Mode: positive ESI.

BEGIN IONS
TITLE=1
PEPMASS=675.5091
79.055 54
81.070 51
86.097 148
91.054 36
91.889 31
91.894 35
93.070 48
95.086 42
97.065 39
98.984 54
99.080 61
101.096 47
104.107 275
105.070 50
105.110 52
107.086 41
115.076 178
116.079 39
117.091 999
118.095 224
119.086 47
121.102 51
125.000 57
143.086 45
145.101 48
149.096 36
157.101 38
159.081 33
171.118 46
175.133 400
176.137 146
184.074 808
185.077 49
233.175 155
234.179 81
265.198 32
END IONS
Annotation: By mass alone: 121.102 C9H13+, 117.091 C6H13O2+, 115.076 C6H11O2+, 105.070 C8H9+, 104.107 C5H14NO+, 99.080 C6H11O+, 86.097 C5H12N+, 81.070 C6H9+, 79.055 C6H7+. Often a marker: 104.107 (choline); isomers are possible. Eluted at 9.4 min.

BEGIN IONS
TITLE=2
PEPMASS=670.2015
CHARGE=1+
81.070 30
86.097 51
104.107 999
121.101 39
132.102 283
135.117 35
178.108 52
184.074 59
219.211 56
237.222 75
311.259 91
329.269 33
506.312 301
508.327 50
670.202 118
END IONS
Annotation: By mass alone: 132.102 C6H14NO2+, 104.107 C5H14NO+, 86.097 C5H12N+. Often a marker: 104.107 (choline); isomers are possible. Eluted at 9.4 min.

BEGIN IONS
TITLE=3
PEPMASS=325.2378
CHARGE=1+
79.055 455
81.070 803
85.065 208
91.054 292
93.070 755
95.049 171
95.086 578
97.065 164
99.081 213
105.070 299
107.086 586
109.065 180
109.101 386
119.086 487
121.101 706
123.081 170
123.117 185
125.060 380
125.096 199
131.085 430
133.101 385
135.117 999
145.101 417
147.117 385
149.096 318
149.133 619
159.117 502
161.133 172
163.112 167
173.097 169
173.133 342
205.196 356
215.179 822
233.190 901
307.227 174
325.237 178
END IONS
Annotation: Likely the lipid MG 16:3 (C19H32O4, [M+H]+). (p = 0.87). Eluted at 9.5 min.
Fragment ions: 79.055 = C6H7+ | 81.070 = C6H9+ | 85.065 = C5H9O+ | 91.054 = C7H7+ | 93.070 = C7H9+ | 95.049 = C6H7O+ | 95.086 = C7H11+ | 97.065 = C6H9O+ | 99.081 = C6H11O+ | 105.070 = C8H9+ | 107.086 = C8H11+ | 109.065 = C7H9O+ | 109.101 = C8H13+ | 119.086 = C9H11+ | 121.101 = C9H13+ | 123.081 = C8H11O+ | 123.117 = C9H15+ | 125.060 = C7H9O2+ | 125.096 = C8H13O+ | 131.085 = C10H11+ | 133.101 = C10H13+ | 135.117 = C10H15+ | 145.101 = C11H13+ | 147.117 = C11H15+ | 149.096 = C10H13O+ | 149.133 = C11H17+ | 159.117 = C12H15+ | 161.133 = C12H17+ | 163.112 = C11H15O+ | 173.097 = C12H13O+ | 173.133 = C13H17+ | 205.196 = C15H25+ | 215.179 = C16H23+ | 233.190 = C16H25O+ loss of C3H8O3 | 307.227 = C19H31O3+ loss of H2O | 325.237 = precursor

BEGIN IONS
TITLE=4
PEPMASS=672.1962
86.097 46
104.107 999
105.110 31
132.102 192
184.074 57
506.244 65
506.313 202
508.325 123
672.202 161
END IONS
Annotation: By mass alone: 132.102 C6H14NO2+, 104.107 C5H14NO+. Often a marker: 104.107 (choline); isomers are possible. Eluted at 9.5 min.

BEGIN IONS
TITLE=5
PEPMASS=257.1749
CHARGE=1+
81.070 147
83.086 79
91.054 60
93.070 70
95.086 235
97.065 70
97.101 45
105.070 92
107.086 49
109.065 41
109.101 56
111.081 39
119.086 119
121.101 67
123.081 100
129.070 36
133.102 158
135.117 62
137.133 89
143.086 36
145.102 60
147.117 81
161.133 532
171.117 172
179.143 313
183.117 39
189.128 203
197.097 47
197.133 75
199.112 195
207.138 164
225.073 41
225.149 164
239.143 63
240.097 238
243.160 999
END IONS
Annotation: A weak lead: FA 13:2;O2 methyl ester, C14H24O4, [M+H]+. (p = 0.55). Eluted at 9.5 min.
Fragment ions: 81.070 = C6H9+ | 83.086 = C6H11+ | 91.054 = C7H7+ | 93.070 = C7H9+ | 95.086 = C7H11+ | 97.065 = C6H9O+ | 97.101 = C7H13+ | 105.070 = C8H9+ | 107.086 = C8H11+ | 109.065 = C7H9O+ | 109.101 = C8H13+ | 119.086 = C9H11+ | 121.101 = C9H13+ | 123.081 = C8H11O+ | 133.102 = C10H13+ | 135.117 = C10H15+ | 137.133 = C10H17+ | 145.102 = C11H13+ | 147.117 = C11H15+ | 161.133 = C12H17+ loss of C2H8O4 | 171.117 = C13H15+ loss of CH10O4 | 179.143 = C12H19O+ loss of C2H6O3 | 189.128 = C13H17O+ loss of CH8O3 | 207.138 = C13H19O2+ loss of CH6O2 | 225.149 = C13H21O3+ loss of CH4O | 243.160 = C13H23O4+ loss of CH2

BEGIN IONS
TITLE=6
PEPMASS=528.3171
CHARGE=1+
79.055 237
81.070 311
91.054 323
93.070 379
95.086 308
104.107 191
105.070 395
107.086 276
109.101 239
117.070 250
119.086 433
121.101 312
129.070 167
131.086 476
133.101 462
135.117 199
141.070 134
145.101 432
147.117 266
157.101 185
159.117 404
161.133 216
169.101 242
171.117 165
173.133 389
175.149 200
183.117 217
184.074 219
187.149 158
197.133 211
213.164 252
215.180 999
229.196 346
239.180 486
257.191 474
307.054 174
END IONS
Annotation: Best ion formula, uncertain: C27H46NO9+. (p = 0.60). Eluted at 9.5 min.
Fragment ions: 79.055 = C6H7+ | 81.070 = C6H9+ | 91.054 = C7H7+ | 93.070 = C7H9+ | 95.086 = C7H11+ | 105.070 = C8H9+ | 107.086 = C8H11+ | 109.101 = C8H13+ | 117.070 = C9H9+ | 119.086 = C9H11+ | 121.101 = C9H13+ | 129.070 = C10H9+ | 131.086 = C10H11+ | 133.101 = C10H13+ | 135.117 = C10H15+ | 141.070 = C11H9+ | 145.101 = C11H13+ | 147.117 = C11H15+ | 157.101 = C12H13+ | 159.117 = C12H15+ | 161.133 = C12H17+ | 169.101 = C13H13+ | 171.117 = C13H15+ | 173.133 = C13H17+ | 175.149 = C13H19+ | 183.117 = C14H15+ | 184.074 = C9H12O4+• | 187.149 = C14H19+ | 197.133 = C15H17+ | 213.164 = C16H21+ | 215.180 = C16H23+ | 229.196 = C17H25+ | 239.180 = C18H23+ | 257.191 = C18H25O+

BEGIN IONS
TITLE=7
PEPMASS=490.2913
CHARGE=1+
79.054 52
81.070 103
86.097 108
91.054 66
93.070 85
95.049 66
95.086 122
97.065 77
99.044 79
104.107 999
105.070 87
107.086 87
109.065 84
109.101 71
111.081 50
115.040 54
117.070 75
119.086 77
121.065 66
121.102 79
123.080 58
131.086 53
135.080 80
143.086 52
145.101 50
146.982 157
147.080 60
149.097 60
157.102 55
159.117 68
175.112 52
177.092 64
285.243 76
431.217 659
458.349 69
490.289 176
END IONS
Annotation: Likely the lipid LPC 14:0 (C22H46NO7P, [M+Na]+). (p = 0.73). Eluted at 9.5 min.
Fragment ions: 79.054 = C6H7+ | 81.070 = C6H9+ | 86.097 = C5H12N+ | 91.054 = C7H7+ | 93.070 = C7H9+ | 95.049 = C6H7O+ | 95.086 = C7H11+ | 97.065 = C6H9O+ | 99.044 = C5H7O2+ | 104.107 = C5H14NO+ | 105.070 = C8H9+ | 107.086 = C8H11+ | 109.065 = C7H9O+ | 109.101 = C8H13+ | 111.081 = C7H11O+ | 115.040 = C5H7O3+ | 117.070 = C9H9+ | 119.086 = C9H11+ | 121.065 = C8H9O+ | 121.102 = C9H13+ | 123.080 = C8H11O+ | 131.086 = C10H11+ | 135.080 = C9H11O+ | 143.086 = C11H11+ | 145.101 = C11H13+ | 146.982 = C2H5NaO4P+ | 147.080 = C10H11O+ | 149.097 = C10H13O+ | 157.102 = C12H13+ | 159.117 = C12H15+ | 175.112 = C12H15O+ | 177.092 = C11H13O2+ | 285.243 = C17H33O3+ | 431.217 = C19H37NaO7P+ loss of C3H9N | 490.289 = precursor

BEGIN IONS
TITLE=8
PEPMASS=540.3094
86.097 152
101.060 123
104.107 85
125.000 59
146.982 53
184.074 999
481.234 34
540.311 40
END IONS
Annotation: By mass alone: 104.107 C5H14NO+, 101.060 C5H9O2+, 86.097 C5H12N+. Eluted at 9.5 min.

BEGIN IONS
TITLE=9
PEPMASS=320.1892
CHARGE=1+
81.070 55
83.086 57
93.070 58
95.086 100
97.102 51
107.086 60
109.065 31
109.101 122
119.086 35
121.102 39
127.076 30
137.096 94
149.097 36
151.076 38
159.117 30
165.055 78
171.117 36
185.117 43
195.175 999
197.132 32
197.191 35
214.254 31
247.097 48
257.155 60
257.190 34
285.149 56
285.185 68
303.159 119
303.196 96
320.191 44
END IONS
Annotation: Best ion formula, uncertain: C15H30NO4S+. (p = 0.71). Eluted at 9.5 min.
Fragment ions: 81.070 = C6H9+ | 83.086 = C6H11+ | 93.070 = C7H9+ | 95.086 = C7H11+ | 97.102 = C7H13+ | 107.086 = C8H11+ | 109.101 = C8H13+ | 137.096 = C9H13O+ | 165.055 = C9H9O3+ | 185.117 = C10H17O3+ | 195.175 = C13H23O+ | 320.191 = precursor

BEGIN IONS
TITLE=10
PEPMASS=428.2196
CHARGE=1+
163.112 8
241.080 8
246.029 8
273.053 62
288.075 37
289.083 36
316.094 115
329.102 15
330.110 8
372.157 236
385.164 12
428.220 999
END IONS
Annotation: Precursor loses C4H8 to 372.157. Ranked ion formulas (unconfirmed): C21H35NO6P+ (score 0.19, explains 82%). Eluted at 9.6 min.

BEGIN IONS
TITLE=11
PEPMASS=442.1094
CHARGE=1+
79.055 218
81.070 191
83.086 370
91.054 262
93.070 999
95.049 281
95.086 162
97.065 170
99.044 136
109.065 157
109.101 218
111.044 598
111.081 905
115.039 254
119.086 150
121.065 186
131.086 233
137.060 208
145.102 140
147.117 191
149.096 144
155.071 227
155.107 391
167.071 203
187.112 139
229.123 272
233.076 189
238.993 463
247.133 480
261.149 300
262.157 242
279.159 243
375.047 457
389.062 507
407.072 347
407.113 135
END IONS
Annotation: Precursor loses H2O + NH3 to 407.072. By mass alone: 155.107 C9H15O2+, 155.071 C8H11O3+, 149.096 C10H13O+, 147.117 C11H15+, 145.102 C11H13+, 137.060 C8H9O2+, 131.086 C10H11+, 121.065 C8H9O+, 119.086 C9H11+, 115.039 C5H7O3+, 111.081 C7H11O+, 111.044 C6H7O2+, 109.101 C8H13+, 109.065 C7H9O+, 99.044 C5H7O2+, 97.065 C6H9O+, 95.086 C7H11+, 95.049 C6H7O+, 93.070 C7H9+, 91.054 C7H7+, 83.086 C6H11+, 81.070 C6H9+, 79.055 C6H7+. Often a marker: 91.054 (benzyl or tropylium); isomers are possible. Eluted at 9.6 min.

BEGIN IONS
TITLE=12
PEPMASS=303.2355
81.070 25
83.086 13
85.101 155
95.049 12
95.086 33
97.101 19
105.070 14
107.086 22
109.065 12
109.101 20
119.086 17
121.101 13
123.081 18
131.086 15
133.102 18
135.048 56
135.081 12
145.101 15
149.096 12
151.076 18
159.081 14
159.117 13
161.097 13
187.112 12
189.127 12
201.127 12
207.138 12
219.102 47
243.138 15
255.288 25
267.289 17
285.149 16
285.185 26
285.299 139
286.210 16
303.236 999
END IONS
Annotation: Precursor loses NH3 to 286.210. By mass alone: 97.101 C7H13+, 95.086 C7H11+, 95.049 C6H7O+, 85.101 C6H13+, 83.086 C6H11+, 81.070 C6H9+. Eluted at 9.6 min.

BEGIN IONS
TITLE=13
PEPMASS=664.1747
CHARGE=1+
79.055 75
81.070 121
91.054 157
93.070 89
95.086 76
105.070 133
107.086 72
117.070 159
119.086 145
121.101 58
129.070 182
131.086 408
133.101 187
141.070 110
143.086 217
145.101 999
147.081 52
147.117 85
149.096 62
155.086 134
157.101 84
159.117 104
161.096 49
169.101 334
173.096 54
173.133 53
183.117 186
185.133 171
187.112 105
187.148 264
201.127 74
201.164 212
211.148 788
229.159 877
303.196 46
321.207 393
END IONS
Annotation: By mass alone: 173.133 C13H17+, 169.101 C13H13+, 159.117 C12H15+, 157.101 C12H13+, 155.086 C12H11+, 149.096 C10H13O+, 147.117 C11H15+, 145.101 C11H13+, 143.086 C11H11+, 141.070 C11H9+, 133.101 C10H13+, 131.086 C10H11+, 129.070 C10H9+, 121.101 C9H13+, 119.086 C9H11+, 117.070 C9H9+, 107.086 C8H11+, 105.070 C8H9+, 95.086 C7H11+, 93.070 C7H9+, 91.054 C7H7+, 81.070 C6H9+, 79.055 C6H7+. Often a marker: 91.054 (benzyl or tropylium); isomers are possible. Ranked ion formulas (unconfirmed): C26H34NO19+ (score 0.37, explains 100%). Eluted at 9.6 min.

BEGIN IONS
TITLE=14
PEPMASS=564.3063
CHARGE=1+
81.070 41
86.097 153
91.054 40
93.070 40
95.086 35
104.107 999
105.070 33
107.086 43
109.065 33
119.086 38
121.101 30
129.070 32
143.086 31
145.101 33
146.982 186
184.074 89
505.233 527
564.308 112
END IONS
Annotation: Likely the lipid LPC 20:5 (C28H48NO7P, [M+Na]+). (p = 0.72). Eluted at 9.6 min.
Fragment ions: 81.070 = C6H9+ | 86.097 = C5H12N+ | 104.107 = C5H14NO+ | 107.086 = C8H11+ | 146.982 = C2H5NaO4P+ | 505.233 = C25H39NaO7P+ loss of C3H9N | 564.308 = precursor

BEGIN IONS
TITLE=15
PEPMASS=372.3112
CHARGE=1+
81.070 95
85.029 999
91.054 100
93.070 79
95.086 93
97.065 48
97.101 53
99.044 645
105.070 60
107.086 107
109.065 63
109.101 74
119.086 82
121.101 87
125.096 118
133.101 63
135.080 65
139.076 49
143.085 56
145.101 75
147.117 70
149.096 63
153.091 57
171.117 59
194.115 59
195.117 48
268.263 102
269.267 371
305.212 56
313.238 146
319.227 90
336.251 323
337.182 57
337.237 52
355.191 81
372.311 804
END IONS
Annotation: Best ion formula, uncertain: C21H42NO4+. Class: Fatty Acyls. (p = 0.82). Eluted at 9.6 min.
Fragment ions: 81.070 = C6H9+ | 85.029 = C4H5O2+ | 91.054 = C7H7+ | 93.070 = C7H9+ | 95.086 = C7H11+ | 97.065 = C6H9O+ | 97.101 = C7H13+ | 99.044 = C5H7O2+ | 105.070 = C8H9+ | 107.086 = C8H11+ | 109.065 = C7H9O+ | 109.101 = C8H13+ | 119.086 = C9H11+ | 121.101 = C9H13+ | 125.096 = C8H13O+ | 133.101 = C10H13+ | 135.080 = C9H11O+ | 139.076 = C8H11O2+ | 143.085 = C11H11+ | 145.101 = C11H13+ | 147.117 = C11H15+ | 149.096 = C10H13O+ | 153.091 = C9H13O2+ | 171.117 = C13H15+ | 268.263 = C17H34NO+ | 313.238 = C18H33O4+ loss of C3H9N | 372.311 = precursor

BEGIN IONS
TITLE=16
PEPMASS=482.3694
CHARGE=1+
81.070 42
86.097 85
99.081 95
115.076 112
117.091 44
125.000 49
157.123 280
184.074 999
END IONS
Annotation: By mass alone: 157.123 C9H17O2+, 115.076 C6H11O2+, 99.081 C6H11O+, 86.097 C5H12N+. Eluted at 9.6 min.

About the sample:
Source given for the study: Ocean Environmental Samples
Acquired on: Q Exactive
Study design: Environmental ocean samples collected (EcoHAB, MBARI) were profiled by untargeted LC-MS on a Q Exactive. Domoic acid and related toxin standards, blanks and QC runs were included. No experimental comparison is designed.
Method: Q Exactive
Project: 220420 EcoHABMBARI0421 EnvMetabOrbi
Tags: Ocean
